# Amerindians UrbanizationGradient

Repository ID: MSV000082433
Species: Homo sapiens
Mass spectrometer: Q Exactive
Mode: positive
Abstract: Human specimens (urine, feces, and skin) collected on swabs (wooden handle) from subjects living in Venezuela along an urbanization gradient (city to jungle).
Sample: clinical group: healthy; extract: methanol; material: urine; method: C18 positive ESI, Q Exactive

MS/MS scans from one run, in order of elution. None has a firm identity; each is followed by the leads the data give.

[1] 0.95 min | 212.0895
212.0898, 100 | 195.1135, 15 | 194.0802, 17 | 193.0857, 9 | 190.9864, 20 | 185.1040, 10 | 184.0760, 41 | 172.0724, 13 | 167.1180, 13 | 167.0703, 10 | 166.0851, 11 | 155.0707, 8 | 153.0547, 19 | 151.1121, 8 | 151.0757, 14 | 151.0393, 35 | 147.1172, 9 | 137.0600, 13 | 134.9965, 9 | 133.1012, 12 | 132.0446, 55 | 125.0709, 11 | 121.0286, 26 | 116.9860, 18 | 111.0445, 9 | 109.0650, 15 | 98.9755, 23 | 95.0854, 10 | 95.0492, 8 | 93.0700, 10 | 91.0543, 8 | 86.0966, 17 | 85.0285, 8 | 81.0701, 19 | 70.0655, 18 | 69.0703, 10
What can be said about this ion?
Neutral losses: H2O to 194.0802, CH2O2 to 166.0851. By mass alone: 86.0966 C5H12N+, 85.0285 C4H5O2+, 81.0701 C6H9+, 70.0655 C4H8N+, 69.0703 C5H9+. Possible markers: 70.0655 (proline immonium).

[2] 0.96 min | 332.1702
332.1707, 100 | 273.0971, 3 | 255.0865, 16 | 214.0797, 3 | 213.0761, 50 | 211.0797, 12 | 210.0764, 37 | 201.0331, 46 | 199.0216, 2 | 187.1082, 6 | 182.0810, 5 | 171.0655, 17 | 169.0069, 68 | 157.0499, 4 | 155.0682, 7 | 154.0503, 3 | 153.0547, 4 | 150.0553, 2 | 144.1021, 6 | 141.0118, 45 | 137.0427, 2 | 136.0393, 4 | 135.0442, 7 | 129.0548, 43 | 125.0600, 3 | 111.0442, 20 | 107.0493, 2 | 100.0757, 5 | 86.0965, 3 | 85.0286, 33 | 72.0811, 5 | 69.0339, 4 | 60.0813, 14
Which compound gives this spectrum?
Tentative composition C15H26NO7+.

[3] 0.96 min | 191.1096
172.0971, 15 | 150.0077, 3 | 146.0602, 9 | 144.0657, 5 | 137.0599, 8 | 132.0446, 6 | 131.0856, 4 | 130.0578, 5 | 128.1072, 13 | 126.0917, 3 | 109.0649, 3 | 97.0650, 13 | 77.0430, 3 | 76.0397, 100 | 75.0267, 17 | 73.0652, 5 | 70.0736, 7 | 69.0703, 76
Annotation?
Tentative composition C12H15O2+. Much of the strong signal is not assigned to this ion.

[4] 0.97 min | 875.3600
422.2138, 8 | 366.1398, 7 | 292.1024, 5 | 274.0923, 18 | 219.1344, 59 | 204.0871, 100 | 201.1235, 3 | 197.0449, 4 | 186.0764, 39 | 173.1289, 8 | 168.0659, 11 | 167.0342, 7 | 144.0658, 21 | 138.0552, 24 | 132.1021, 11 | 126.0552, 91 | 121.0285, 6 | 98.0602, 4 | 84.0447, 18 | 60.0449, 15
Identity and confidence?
Tentative composition C34H59N4O22+. Estimated probability 0.68.
Fragment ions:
366.1398 C14H24NO10+
292.1024 C11H18NO8+
274.0923 C11H16NO7+
219.1344 C9H19N2O4+
204.0871 C8H14NO5+
197.0449 C9H9O5+
186.0764 C8H12NO4+
173.1289 C8H17N2O2+
168.0659 C8H10NO3+
167.0342 C8H7O4+
144.0658 C6H10NO3+
138.0552 C7H8NO2+
132.1021 C6H14NO2+
126.0552 C6H8NO2+
121.0285 C7H5O2+
84.0447 C4H6NO+
60.0449 C2H6NO+

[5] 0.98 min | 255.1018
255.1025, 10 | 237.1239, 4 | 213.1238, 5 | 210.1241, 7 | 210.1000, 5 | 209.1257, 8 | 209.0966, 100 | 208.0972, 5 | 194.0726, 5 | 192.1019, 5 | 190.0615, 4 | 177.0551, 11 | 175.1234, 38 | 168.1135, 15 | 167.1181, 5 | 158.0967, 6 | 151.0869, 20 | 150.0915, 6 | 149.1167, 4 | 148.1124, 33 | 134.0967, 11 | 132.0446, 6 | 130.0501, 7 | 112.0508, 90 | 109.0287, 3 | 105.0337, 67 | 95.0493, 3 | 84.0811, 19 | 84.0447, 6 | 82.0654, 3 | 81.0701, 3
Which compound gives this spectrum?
Neutral losses: CH2O2 to 209.0966, C6H6 to 177.0551. By mass alone: 167.1181 C9H15N2O+, 151.0869 C8H11N2O+, 150.0915 C9H12NO+, 148.1124 C10H14N+, 134.0967 C9H12N+, 112.0508 C4H6N3O+, 84.0811 C5H10N+, 84.0447 C4H6NO+. Possible markers: 84.0811 (lysine or pipecolate immonium).

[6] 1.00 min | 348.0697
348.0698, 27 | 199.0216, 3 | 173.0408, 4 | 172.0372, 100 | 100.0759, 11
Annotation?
Ion C14H15NNaO8+, likely [M+Na]+ of C14H15NO8; structure open. Estimated probability 0.82.
Ranked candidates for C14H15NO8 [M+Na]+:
Dihyroxy-1H-indole glucuronide I, O=C(O)C1OC(Oc2cc3[nH]ccc3cc2O)C(O)C(O)C1O (8%)
O=C1Nc2ccccc2C1OC1OC(C(=O)O)C(O)C(O)C1O (in silico) (5%)
other (87%)
Fragment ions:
348.0698 precursor
172.0372 C8H7NNaO2+
100.0759 C5H10NO+

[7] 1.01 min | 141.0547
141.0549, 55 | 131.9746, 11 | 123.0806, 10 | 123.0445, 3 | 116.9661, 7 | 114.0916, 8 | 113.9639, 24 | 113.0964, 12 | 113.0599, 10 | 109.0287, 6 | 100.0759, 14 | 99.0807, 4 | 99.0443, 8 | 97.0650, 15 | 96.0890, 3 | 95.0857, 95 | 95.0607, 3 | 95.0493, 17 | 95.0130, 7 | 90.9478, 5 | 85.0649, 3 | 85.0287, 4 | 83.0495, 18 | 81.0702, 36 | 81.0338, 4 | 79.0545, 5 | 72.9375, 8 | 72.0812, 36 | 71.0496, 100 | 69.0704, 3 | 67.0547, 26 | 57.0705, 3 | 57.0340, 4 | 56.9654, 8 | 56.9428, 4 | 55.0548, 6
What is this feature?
Ion C7H9O3+, likely [M+H]+ of C7H8O3; structure open. Estimated probability 0.74.
Fragment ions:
141.0549 precursor
113.0599 C6H9O2+
109.0287 C6H5O2+
99.0443 C5H7O2+
97.0650 C6H9O+
95.0493 C6H7O+
95.0130 C5H3O2+
83.0495 C5H7O+
81.0338 C5H5O+
79.0545 C6H7+
71.0496 C4H7O+
67.0547 C5H7+
57.0340 C3H5O+
55.0548 C4H7+

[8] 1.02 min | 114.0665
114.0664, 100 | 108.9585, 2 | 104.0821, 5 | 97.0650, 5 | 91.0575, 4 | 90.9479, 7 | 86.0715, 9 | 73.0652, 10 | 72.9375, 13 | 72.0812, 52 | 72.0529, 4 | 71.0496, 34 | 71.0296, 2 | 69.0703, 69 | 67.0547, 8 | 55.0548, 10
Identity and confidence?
Tentative composition C4H8N3O+. This scan alone may not settle the call.

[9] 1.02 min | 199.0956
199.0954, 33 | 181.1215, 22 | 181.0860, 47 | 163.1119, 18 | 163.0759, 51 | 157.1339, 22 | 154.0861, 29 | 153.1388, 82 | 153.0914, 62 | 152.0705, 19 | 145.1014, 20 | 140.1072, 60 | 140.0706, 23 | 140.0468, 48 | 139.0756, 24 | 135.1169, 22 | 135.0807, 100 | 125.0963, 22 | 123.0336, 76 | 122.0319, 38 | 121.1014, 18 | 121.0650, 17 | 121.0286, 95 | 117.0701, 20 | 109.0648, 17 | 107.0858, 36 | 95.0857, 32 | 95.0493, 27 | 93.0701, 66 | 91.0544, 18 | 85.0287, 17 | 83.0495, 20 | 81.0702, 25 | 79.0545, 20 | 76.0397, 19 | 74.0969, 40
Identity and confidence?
Tentative composition C10H15O4+. Estimated probability 0.55.
Fragment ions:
199.0954 precursor
181.0860 C10H13O3+
163.0759 C10H11O2+
153.0914 C9H13O2+
140.0468 C7H8O3+•
139.0756 C8H11O2+
135.0807 C9H11O+
125.0963 C8H13O+
121.1014 C9H13+
121.0650 C8H9O+
121.0286 C7H5O2+
117.0701 C9H9+
109.0648 C7H9O+
107.0858 C8H11+
95.0857 C7H11+
95.0493 C6H7O+
93.0701 C7H9+
91.0544 C7H7+
85.0287 C4H5O2+
83.0495 C5H7O+
81.0702 C6H9+
79.0545 C6H7+

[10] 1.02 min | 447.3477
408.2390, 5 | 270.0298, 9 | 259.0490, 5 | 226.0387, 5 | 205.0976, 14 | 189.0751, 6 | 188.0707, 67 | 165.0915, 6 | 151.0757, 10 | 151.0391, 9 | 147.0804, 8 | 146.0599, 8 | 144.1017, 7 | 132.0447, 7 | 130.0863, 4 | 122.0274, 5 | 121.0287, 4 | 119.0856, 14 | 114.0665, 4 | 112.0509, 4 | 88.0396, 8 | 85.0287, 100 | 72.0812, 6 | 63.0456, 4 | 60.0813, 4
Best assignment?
Tentative composition C28H47O4+. This scan alone may not settle the call. Estimated probability 0.75.
Fragment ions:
165.0915 C10H13O2+
151.0757 C9H11O2+
151.0391 C8H7O3+
147.0804 C10H11O+
121.0287 C7H5O2+
119.0856 C9H11+
85.0287 C4H5O2+

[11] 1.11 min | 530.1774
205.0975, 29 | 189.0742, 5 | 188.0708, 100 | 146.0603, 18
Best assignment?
Candidate ion formulas, none certain: C25H28N3O10+ 0.09.

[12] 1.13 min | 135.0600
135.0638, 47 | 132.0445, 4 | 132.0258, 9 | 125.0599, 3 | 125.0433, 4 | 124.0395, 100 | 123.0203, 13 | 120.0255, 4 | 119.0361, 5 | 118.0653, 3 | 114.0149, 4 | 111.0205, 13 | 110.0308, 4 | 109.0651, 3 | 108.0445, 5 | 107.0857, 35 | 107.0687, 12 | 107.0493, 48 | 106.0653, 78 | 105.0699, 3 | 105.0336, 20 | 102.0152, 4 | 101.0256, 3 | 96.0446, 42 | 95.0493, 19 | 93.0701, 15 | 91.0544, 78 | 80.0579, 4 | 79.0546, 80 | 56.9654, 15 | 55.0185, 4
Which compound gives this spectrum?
Unassigned.

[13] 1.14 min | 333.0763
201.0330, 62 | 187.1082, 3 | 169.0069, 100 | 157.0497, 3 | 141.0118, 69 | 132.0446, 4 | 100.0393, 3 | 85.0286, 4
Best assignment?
[M+H]+ of C12H16N2O7S, probably COC(=O)Cc1cn(C2OC(CO)C(O)C2O)c(=S)[nH]c1=O. Class: Pyrimidine nucleosides. Estimated probability 0.74.
Ranked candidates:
COC(=O)Cc1cn(C2OC(CO)C(O)C2O)c(=S)[nH]c1=O as [M+H]+ (74%)
COC(=O)CSc1[nH]c(=O)cc[n+]1C1OC(CO)C(O)C1O as [M+H]+ (4%)
other (22%)
Fragment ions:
201.0330 C7H9N2O3S+
169.0069 C6H5N2O2S+
141.0118 C5H5N2OS+

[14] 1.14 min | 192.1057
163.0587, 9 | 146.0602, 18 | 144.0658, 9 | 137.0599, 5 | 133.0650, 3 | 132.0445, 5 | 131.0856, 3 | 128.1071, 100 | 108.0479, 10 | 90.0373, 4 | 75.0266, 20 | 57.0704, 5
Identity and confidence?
Tentative composition C8H18NO2S+. Estimated probability 0.71.
Fragment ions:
128.1071 C7H14NO+
108.0479 C3H10NOS+
90.0373 C3H8NS+
75.0266 C3H7S+
57.0704 C4H9+

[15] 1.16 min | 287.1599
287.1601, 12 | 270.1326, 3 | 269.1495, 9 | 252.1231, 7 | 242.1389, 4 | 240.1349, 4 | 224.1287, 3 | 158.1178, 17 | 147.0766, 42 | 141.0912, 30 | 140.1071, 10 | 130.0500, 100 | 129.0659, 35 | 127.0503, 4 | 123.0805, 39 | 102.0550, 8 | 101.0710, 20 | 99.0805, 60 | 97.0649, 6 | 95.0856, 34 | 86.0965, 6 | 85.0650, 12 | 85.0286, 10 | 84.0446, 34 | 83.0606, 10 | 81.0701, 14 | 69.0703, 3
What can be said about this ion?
Ion C13H23N2O5+, likely [M+H]+ of C13H22N2O5; structure open. Class: Carboxylic acids and derivatives. Estimated probability 0.82.
Fragment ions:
287.1601 precursor
269.1495 C13H21N2O4+
252.1231 C13H18NO4+
158.1178 C8H16NO2+
147.0766 C5H11N2O3+
141.0912 C8H13O2+
140.1071 C8H14NO+
130.0500 C5H8NO3+
129.0659 C5H9N2O2+
127.0503 C5H7N2O2+
123.0805 C8H11O+
102.0550 C4H8NO2+
101.0710 C4H9N2O+
99.0805 C6H11O+
97.0649 C6H9O+
95.0856 C7H11+
86.0965 C5H12N+
85.0650 C5H9O+
85.0286 C4H5O2+
84.0446 C4H6NO+
83.0606 C4H7N2+
81.0701 C6H9+

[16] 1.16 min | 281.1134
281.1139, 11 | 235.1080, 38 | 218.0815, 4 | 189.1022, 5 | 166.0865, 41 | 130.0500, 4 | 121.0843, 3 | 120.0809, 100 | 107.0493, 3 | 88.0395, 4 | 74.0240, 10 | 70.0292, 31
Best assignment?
Tentatively beta-aspartyl-phenylalanine, NC(CC(=O)NC(Cc1ccccc1)C(=O)O)C(=O)O (C13H16N2O5, [M+H]+). Estimated probability 0.62.
Ranked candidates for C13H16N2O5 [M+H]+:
beta-aspartyl-phenylalanine, NC(CC(=O)NC(Cc1ccccc1)C(=O)O)C(=O)O (62%)
Asp-Phe, NC(CC(=O)O)C(=O)NC(Cc1ccccc1)C(=O)O (5%)
other (33%)
Fragment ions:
281.1139 precursor
235.1080 C12H15N2O3+
189.1022 C11H13N2O+
166.0865 C9H12NO2+
130.0500 C5H8NO3+
120.0809 C8H10N+
74.0240 C2H4NO2+
70.0292 C3H4NO+
